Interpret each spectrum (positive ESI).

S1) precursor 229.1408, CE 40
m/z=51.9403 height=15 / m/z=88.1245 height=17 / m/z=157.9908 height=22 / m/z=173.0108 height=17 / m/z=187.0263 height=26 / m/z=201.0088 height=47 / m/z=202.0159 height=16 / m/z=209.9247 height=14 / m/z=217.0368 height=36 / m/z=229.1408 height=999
Best ion formula, uncertain: C10H22NaO4+. This ion alone may not settle the call. Retention time: 12.4 min.

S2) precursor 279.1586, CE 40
m/z=149.0233 height=999 annotation=C8H5O3+ / m/z=226.8934 height=44
Ion C16H23O4+, likely [M+H]+ of C16H22O4; structure open. Class: Benzene and substituted derivatives. Retention time: 12.4 min.
Ranked candidates for C16H22O4 [M+H]+: 14% Diisobutyl phthalate, CC(C)COC(=O)c1ccccc1C(=O)OCC(C)C | 7% Dibutyl phthalate, CCCCOC(=O)c1ccccc1C(=O)OCCCC | 79% not listed

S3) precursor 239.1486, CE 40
m/z=57.0701 height=100 annotation=C4H9+ / m/z=85.0791 height=89 / m/z=89.0596 height=999 annotation=C4H9O2+ (piece *CCOCCO) / m/z=95.0856 height=126 annotation=C7H11+ / m/z=118.0384 height=107 / m/z=124.8724 height=92 / m/z=133.0858 height=333 annotation=C6H13O3+ (piece *CCOCCOCCO) / m/z=165.9708 height=107 / m/z=195.1232 height=102 annotation=C8H19O5+ / m/z=230.9762 height=104
Likely pentaethylene glycol, OCCOCCOCCOCCOCCO (C10H22O6, [M+H]+). Retention time: 12.4 min.
Ranked candidates for C10H22O6 [M+H]+: 75% pentaethylene glycol, OCCOCCOCCOCCOCCO | 25% not listed

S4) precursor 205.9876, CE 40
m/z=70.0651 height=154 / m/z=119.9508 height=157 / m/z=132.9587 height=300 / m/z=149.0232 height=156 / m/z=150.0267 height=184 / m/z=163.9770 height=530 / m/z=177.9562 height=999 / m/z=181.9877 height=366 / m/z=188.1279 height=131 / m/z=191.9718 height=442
Reads as inorganic or metal-containing ion. Retention time: 12.4 min.

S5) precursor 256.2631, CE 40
m/z=57.0701 height=51 annotation=C4H9+ / m/z=69.0699 height=18 annotation=C5H9+ / m/z=74.0600 height=28 annotation=C3H8NO+ / m/z=81.0699 height=16 annotation=C6H9+ / m/z=88.0757 height=114 annotation=C4H10NO+ / m/z=102.0912 height=48 annotation=C5H12NO+ / m/z=116.1068 height=22 annotation=C6H14NO+ / m/z=198.1277 height=39 / m/z=199.1353 height=34 / m/z=256.2631 height=999 annotation=C16H34NO+ (precursor)
Likely Palmitamide, CCCCCCCCCCCCCCCC(N)=O or a close isomer (C16H33NO, [M+H]+). Class: Fatty Acyls. Retention time: 12.4 min.
Ranked candidates for C16H33NO [M+H]+: 42% Palmitamide, CCCCCCCCCCCCCCCC(N)=O | 58% not listed

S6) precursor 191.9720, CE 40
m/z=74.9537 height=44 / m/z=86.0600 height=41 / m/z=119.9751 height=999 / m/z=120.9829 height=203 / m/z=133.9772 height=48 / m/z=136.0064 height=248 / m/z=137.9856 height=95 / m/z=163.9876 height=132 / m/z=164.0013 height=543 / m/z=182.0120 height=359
Reads as metal adduct ion. Retention time: 12.4 min.

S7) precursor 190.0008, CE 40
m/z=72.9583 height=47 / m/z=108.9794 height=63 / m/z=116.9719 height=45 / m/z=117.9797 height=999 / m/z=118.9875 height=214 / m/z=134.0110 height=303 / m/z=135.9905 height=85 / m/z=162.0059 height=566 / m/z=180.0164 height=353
Reads as nickel adduct ion (NiC5H10NO3+). Retention time: 12.4 min.

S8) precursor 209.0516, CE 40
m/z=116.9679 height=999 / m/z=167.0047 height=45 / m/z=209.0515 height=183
Reads as inorganic or metal-containing ion. Retention time: 12.4 min.

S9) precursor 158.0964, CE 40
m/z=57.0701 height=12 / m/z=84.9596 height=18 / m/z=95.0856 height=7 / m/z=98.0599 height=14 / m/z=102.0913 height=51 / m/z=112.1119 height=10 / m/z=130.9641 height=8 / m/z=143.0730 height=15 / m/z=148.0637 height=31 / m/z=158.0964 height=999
Best ion formula, uncertain: C11H12N+. This spectrum alone may not be enough to confirm it. Retention time: 12.4 min.

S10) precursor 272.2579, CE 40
m/z=51.9403 height=65 / m/z=67.9349 height=43 / m/z=102.9483 height=41 / m/z=198.2216 height=436 annotation=C13H28N+ / m/z=214.8732 height=35 / m/z=218.8685 height=117 / m/z=219.8761 height=73 / m/z=220.8835 height=82 / m/z=236.8775 height=36 / m/z=272.2578 height=999 annotation=C16H34NO2+ (precursor)
Ion C16H34NO2+, likely [M+H]+ of C16H33NO2; structure open. Retention time: 12.4 min.
Ranked candidates for C16H33NO2 [M+H]+: 10% 3-(dodecylamino)-2-methylpropanoic acid, CCCCCCCCCCCCNCC(C)C(=O)O | 90% not listed

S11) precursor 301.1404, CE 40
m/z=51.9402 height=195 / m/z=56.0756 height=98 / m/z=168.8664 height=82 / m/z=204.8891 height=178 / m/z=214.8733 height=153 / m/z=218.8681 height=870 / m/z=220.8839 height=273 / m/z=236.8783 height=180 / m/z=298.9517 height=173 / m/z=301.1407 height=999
Composition C16H22NaO4+; not identified further. This ion alone may not settle the call. Much of the strong signal is not assigned to this ion. Retention time: 12.4 min.

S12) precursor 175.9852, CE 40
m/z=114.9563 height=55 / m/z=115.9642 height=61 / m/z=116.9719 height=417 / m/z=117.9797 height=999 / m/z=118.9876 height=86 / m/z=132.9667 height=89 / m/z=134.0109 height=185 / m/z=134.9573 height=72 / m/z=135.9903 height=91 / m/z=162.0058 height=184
Reads as inorganic or metal-containing ion. Retention time: 12.4 min.

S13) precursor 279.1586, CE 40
m/z=57.0701 height=51 annotation=C4H9+ / m/z=121.0283 height=45 annotation=C7H5O2+ / m/z=149.0233 height=999 annotation=C8H5O3+ / m/z=164.0012 height=45
Likely Dibutyl phthalate, CCCCOC(=O)c1ccccc1C(=O)OCCCC or a close isomer (C16H22O4, [M+H]+). Class: Benzene and substituted derivatives. Retention time: 12.5 min.
Ranked candidates for C16H22O4 [M+H]+: 79% Dibutyl phthalate, CCCCOC(=O)c1ccccc1C(=O)OCCCC | 6% Diisobutyl phthalate, CC(C)COC(=O)c1ccccc1C(=O)OCC(C)C | 15% not listed

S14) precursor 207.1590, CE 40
m/z=55.9163 height=136 / m/z=59.0492 height=188 annotation=C3H7O+ / m/z=67.0543 height=143 annotation=C5H7+ / m/z=73.0647 height=999 annotation=C4H9O+ / m/z=91.0540 height=164 annotation=C7H7+ / m/z=95.0854 height=192 annotation=C7H11+ / m/z=133.9590 height=171 / m/z=147.1162 height=148 / m/z=163.0390 height=328 / m/z=178.9566 height=137
Ion C10H23O4+, likely [M+H]+ of C10H22O4; structure open. Class: Organooxygen compounds. Retention time: 12.5 min.
Ranked candidates for C10H22O4 [M+H]+: 14% COCC(C)OCC(C)OCC(C)O | 6% 2-[2-(2-methoxypropoxy)propoxy]propan-1-ol, COC(C)COC(C)COC(C)CO | 80% not listed

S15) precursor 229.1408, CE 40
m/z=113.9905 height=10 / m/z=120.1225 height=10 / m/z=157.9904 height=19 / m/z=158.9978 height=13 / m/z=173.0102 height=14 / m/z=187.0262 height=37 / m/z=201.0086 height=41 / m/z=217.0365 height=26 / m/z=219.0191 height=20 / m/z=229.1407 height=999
Composition C10H22NaO4+; not identified further. This ion alone may not settle the call. Retention time: 12.5 min.

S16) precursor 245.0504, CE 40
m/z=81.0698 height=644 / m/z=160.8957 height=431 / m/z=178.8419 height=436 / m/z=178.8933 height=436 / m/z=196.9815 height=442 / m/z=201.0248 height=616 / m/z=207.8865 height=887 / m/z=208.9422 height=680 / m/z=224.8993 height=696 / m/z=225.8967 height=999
Reads as inorganic or metal-containing ion. Retention time: 12.5 min.

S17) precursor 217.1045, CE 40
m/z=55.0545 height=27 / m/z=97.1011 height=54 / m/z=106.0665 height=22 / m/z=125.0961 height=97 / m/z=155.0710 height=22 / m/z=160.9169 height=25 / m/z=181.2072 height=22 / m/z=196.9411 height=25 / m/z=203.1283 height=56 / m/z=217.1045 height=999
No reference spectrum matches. Formula: undetermined. Small ions: 55.0545 C4H7+. The spectrum may be mixed. Retention time: 12.5 min.

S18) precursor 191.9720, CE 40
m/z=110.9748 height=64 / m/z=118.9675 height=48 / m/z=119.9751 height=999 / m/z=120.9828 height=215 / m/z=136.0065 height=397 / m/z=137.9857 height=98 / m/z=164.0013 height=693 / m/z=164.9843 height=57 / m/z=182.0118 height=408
Reads as metal adduct ion. Retention time: 12.5 min.

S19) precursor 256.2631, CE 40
m/z=57.0701 height=56 annotation=C4H9+ / m/z=69.0699 height=26 annotation=C5H9+ / m/z=71.0856 height=21 annotation=C5H11+ / m/z=74.0600 height=22 annotation=C3H8NO+ / m/z=88.0757 height=103 annotation=C4H10NO+ / m/z=102.0912 height=60 annotation=C5H12NO+ / m/z=116.1066 height=22 annotation=C6H14NO+ / m/z=198.1280 height=19 / m/z=199.1355 height=35 / m/z=256.2630 height=999 annotation=C16H34NO+ (precursor)
Likely Palmitamide, CCCCCCCCCCCCCCCC(N)=O or a close isomer (C16H33NO, [M+H]+). Class: Fatty Acyls. Retention time: 12.5 min.
Ranked candidates for C16H33NO [M+H]+: 42% Palmitamide, CCCCCCCCCCCCCCCC(N)=O | 58% not listed

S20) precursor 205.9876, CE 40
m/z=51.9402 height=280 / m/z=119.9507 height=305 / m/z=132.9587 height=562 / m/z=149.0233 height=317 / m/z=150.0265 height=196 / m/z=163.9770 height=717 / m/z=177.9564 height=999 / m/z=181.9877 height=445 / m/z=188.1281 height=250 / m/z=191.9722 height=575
Reads as inorganic or metal-containing ion. Retention time: 12.5 min.

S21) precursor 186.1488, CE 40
m/z=67.0543 height=395 annotation=C5H7+ / m/z=69.0700 height=320 annotation=C5H9+ / m/z=71.0491 height=428 annotation=C4H7O+ / m/z=79.0542 height=278 annotation=C6H7+ / m/z=95.0855 height=999 annotation=C7H11+ / m/z=109.1011 height=450 annotation=C8H13+ / m/z=119.0856 height=292 annotation=C9H11+ / m/z=134.0963 height=333 annotation=C9H12N+ / m/z=137.0959 height=437 annotation=C9H13O+ / m/z=186.1488 height=936 annotation=C10H20NO2+ (precursor)
Ion C10H20NO2+, likely [M+H]+ of C10H19NO2; structure open. Retention time: 12.5 min.
Ranked candidates for C10H19NO2 [M+H]+: 26% methyl 2-[1-(aminomethyl)cyclohexyl]acetate, COC(=O)CC1(CN)CCCCC1 | 6% Atagabalin, CC1CC(CN)(CC(=O)O)CC1C | 68% not listed

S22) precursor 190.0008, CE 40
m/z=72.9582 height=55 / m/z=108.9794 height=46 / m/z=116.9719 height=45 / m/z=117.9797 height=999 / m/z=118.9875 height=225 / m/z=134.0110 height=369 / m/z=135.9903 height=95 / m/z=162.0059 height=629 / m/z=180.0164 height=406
Reads as nickel adduct ion (NiC5H10NO3+). Retention time: 12.5 min.

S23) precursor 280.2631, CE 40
m/z=67.0544 height=295 annotation=C5H7+ / m/z=69.0700 height=386 annotation=C5H9+ / m/z=81.0698 height=512 annotation=C6H9+ / m/z=83.0854 height=369 annotation=C6H11+ / m/z=95.0855 height=682 annotation=C7H11+ / m/z=149.0233 height=467 / m/z=150.0267 height=417 / m/z=245.2261 height=599 annotation=C18H29+ / m/z=263.2364 height=919 annotation=C18H31O+ / m/z=280.2629 height=999 annotation=C18H34NO+ (precursor)
Tentatively the lipid FA 18:2 amide (C18H33NO, [M+H]+). Retention time: 12.5 min.

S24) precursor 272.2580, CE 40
m/z=51.9402 height=64 / m/z=67.9349 height=45 / m/z=198.2217 height=562 annotation=C13H28N+ / m/z=203.8813 height=31 / m/z=214.8733 height=37 / m/z=218.8681 height=122 / m/z=219.8755 height=59 / m/z=220.8843 height=134 / m/z=254.2471 height=35 annotation=C16H32NO+ / m/z=272.2579 height=999 annotation=C16H34NO2+ (precursor)
Ion C16H34NO2+, likely [M+H]+ of C16H33NO2; structure open. Retention time: 12.5 min.
Ranked candidates for C16H33NO2 [M+H]+: 10% 3-(dodecylamino)-2-methylpropanoic acid, CCCCCCCCCCCCNCC(C)C(=O)O | 90% not listed

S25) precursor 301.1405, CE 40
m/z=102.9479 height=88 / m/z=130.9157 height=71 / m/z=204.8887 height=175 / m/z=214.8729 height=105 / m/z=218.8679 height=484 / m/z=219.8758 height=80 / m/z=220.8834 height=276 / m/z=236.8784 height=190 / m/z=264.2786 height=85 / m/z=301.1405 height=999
Composition C16H22NaO4+; not identified further. This ion alone may not settle the call. Much of the strong signal is not assigned to this ion. Retention time: 12.5 min.

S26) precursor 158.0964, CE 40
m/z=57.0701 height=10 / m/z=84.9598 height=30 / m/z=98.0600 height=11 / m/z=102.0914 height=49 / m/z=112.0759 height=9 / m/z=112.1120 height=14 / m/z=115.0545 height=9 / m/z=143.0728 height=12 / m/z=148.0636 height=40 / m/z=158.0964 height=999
Best ion formula, uncertain: C11H12N+. This spectrum alone may not be enough to confirm it. Retention time: 12.5 min.

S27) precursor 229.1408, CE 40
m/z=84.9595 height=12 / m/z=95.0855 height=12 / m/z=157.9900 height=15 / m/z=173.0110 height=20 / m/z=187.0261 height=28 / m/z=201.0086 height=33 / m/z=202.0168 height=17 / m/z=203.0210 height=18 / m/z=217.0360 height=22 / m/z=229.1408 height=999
Composition C10H22NaO4+; not identified further. This ion alone may not settle the call. Retention time: 12.5 min.

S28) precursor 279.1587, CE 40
m/z=57.0701 height=47 annotation=C4H9+ / m/z=149.0233 height=999 annotation=C8H5O3+ / m/z=164.0013 height=41 / m/z=167.0853 height=40 annotation=C13H11+ / m/z=219.0567 height=44
Likely Dibutyl phthalate, CCCCOC(=O)c1ccccc1C(=O)OCCCC or a close isomer (C16H22O4, [M+H]+). Class: Benzene and substituted derivatives. Retention time: 12.5 min.
Ranked candidates for C16H22O4 [M+H]+: 79% Dibutyl phthalate, CCCCOC(=O)c1ccccc1C(=O)OCCCC | 6% Diisobutyl phthalate, CC(C)COC(=O)c1ccccc1C(=O)OCC(C)C | 15% not listed

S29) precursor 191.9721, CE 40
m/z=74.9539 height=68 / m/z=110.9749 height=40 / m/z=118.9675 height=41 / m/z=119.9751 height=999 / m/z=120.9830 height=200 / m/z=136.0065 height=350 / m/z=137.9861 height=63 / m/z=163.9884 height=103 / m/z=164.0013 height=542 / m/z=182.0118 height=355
Reads as metal adduct ion. Retention time: 12.5 min.

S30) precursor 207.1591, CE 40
m/z=59.0493 height=158 annotation=C3H7O+ / m/z=66.9457 height=96 / m/z=73.0648 height=999 annotation=C4H9O+ / m/z=75.0265 height=93 / m/z=113.8653 height=92 / m/z=123.0806 height=123 annotation=C8H11O+ / m/z=163.0390 height=406 / m/z=164.9778 height=109 / m/z=174.8133 height=118 / m/z=178.9569 height=133
Ion C10H23O4+, likely [M+H]+ of C10H22O4; structure open. Class: Organooxygen compounds. Retention time: 12.5 min.
Ranked candidates for C10H22O4 [M+H]+: 14% COCC(C)OCC(C)OCC(C)O | 6% 2-[2-(2-methoxypropoxy)propoxy]propan-1-ol, COC(C)COC(C)COC(C)CO | 80% not listed

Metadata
Organism: Homo sapiens
MS platform: Thermo Q Exactive HF-X Orbitrap
Method: reversed phase C18, positive mode
Material: monocytes (cultured cells)
Treatment: beta-glucan
Sample metadata: chromatography: Reversed phase; ACQUITY UPLC BEH C18 (100 x 2.1mm,1.7um); sample source: Cultured cells
Title: Lactate activates trained immunity by fueling the tricarboxylic acid cycle and regulating histone lactylation
